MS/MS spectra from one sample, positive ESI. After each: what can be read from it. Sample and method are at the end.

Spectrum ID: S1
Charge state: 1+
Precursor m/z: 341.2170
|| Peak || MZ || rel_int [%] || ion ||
|| 1 || 75.0443 || 100 || C3H7O2+ ||
|| 2 || 97.0649 || 13 || C6H9O+ ||
|| 3 || 115.0754 || 27 || C6H11O2+ ||
|| 4 || 117.0911 || 21 || C6H13O2+ ||
|| 5 || 131.0704 || 14 || C6H11O3+ ||
|| 6 || 133.0860 || 79 || C6H13O3+ ||
|| 7 || 149.0810 || 16 || C6H13O4+ (loss of C9H20O4) ||
|| 8 || 191.1278 || 11 || C9H19O4+ (loss of C6H14O4) ||
|| 9 || 323.1171 || 12 ||  ||
|| 10 || 341.2165 || 31 || precursor ||
END
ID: C15H33O8+; most likely C15H32O8 as [M+H]+. No structure assigned. RT = 222 s

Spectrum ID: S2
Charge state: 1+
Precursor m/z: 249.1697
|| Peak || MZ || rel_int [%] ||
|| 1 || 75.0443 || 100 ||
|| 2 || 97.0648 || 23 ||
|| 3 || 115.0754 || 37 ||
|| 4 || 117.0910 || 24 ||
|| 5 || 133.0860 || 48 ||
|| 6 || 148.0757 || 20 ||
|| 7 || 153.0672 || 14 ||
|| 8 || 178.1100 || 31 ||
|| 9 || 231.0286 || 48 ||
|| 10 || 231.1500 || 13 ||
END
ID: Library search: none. No confident formula. Low-mass fragments fit 133.0860 C6H13O3+, 117.0910 C6H13O2+, 115.0754 C6H11O2+, 75.0443 C3H7O2+. RT = 222 s

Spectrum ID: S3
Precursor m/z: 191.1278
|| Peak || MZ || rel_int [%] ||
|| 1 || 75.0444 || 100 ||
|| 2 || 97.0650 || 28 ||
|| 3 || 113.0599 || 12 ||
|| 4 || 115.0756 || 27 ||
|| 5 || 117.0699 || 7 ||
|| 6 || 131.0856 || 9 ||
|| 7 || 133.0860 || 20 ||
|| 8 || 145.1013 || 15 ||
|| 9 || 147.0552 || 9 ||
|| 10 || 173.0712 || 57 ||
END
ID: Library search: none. No confident formula. Low-mass fragments fit 133.0860 C6H13O3+, 115.0756 C6H11O2+, 75.0444 C3H7O2+. RT = 223 s

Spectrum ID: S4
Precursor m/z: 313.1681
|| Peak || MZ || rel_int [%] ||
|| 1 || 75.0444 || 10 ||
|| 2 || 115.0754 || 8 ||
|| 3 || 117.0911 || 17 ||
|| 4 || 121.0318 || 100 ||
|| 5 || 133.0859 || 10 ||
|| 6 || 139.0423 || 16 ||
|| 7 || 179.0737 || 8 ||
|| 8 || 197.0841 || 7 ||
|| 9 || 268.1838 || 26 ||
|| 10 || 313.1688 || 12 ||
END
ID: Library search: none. No confident formula. Low-mass fragments fit 133.0859 C6H13O3+, 117.0911 C6H13O2+, 115.0754 C6H11O2+, 75.0444 C3H7O2+. RT = 223 s

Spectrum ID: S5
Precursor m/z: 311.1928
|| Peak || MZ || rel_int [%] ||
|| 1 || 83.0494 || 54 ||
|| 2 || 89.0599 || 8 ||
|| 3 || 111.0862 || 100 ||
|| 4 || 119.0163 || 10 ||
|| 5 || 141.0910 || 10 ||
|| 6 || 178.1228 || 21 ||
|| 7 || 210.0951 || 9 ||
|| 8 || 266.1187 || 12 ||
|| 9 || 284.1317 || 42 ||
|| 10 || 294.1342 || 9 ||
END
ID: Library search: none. No confident formula. Low-mass fragments fit 141.0910 C8H13O2+, 89.0599 C4H9O2+, 83.0494 C5H7O+. RT = 224 s

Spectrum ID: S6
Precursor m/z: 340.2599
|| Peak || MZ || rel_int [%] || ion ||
|| 1 || 96.0808 || 22 || C6H10N+ ||
|| 2 || 113.1074 || 11 || C6H13N2+ ||
|| 3 || 114.0914 || 23 || C6H12NO+ ||
|| 4 || 209.1650 || 50 || C12H21N2O+ (loss of C6H13NO2) ||
|| 5 || 226.1918 || 7 || C12H24N3O+ (loss of C6H10O2) ||
|| 6 || 227.1756 || 21 || C12H23N2O2+ (loss of C6H11NO) ||
|| 7 || 322.1291 || 4 ||  ||
|| 8 || 322.2491 || 100 || C18H32N3O2+ (loss of H2O) ||
|| 9 || 340.2593 || 85 || precursor ||
END
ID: [M+H]+ of C18H33N3O3; best candidate, uncertain: O=C1CCCCCNC(=O)CCCCCNC(=O)CCCCCN1. RT = 226 s.
Ranked candidates: O=C1CCCCCNC(=O)CCCCCNC(=O)CCCCCN1 as [M+H]+, p=69%; 6-[6-(6-aminohexanoylamino)hexanoylamino]hexanoic acid, NCCCCCC(=O)NCCCCCC(=O)NCCCCCC(=O)O as [M+H-H2O]+, p=3%; none of these, p=28%

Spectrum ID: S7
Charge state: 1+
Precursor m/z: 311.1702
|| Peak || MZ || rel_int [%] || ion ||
|| 1 || 83.0493 || 19 || C5H7O+ ||
|| 2 || 89.0056 || 15 ||  ||
|| 3 || 89.0598 || 31 || C4H9O2+ ||
|| 4 || 111.0862 || 8 ||  ||
|| 5 || 117.0546 || 100 || C5H9O3+ (loss of C8H18O5) ||
|| 6 || 117.0910 || 9 || C6H13O2+ (loss of C7H14O6) ||
|| 7 || 119.0161 || 25 ||  ||
|| 8 || 133.0860 || 11 || C6H13O3+ (loss of C7H14O5) ||
|| 9 || 137.0267 || 7 ||  ||
|| 10 || 195.0681 || 7 ||  ||
END
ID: Tentatively COC(=O)COCCOCCOCCOCCOCCO or a related isomer (C13H26O8, [M+H]+). RT = 228 s.
Ranked candidates for C13H26O8 [M+H]+: COC(=O)COCCOCCOCCOCCOCCO, p=20%; none of these, p=80%

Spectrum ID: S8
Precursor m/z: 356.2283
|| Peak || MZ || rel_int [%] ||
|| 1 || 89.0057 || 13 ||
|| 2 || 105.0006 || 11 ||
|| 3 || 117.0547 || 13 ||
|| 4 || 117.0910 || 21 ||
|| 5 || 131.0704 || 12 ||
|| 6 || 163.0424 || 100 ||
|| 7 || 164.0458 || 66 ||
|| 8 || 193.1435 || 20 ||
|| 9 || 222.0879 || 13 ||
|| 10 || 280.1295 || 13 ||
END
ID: Composition C15H34NO8+; not identified further. This scan alone may not settle the call. RT = 229 s

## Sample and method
Source given for the study: environmental samples
Acquired on: Q Exactive
Preparation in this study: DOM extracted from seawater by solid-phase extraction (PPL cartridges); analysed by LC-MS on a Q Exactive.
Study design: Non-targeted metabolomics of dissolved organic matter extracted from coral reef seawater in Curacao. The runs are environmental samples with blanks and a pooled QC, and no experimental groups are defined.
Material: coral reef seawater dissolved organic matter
Extract: solid-phase extraction (PPL)
Method: Q Exactive LC-MS
Setting: coral reef
Dataset: DOM - Curacao Coral Reef
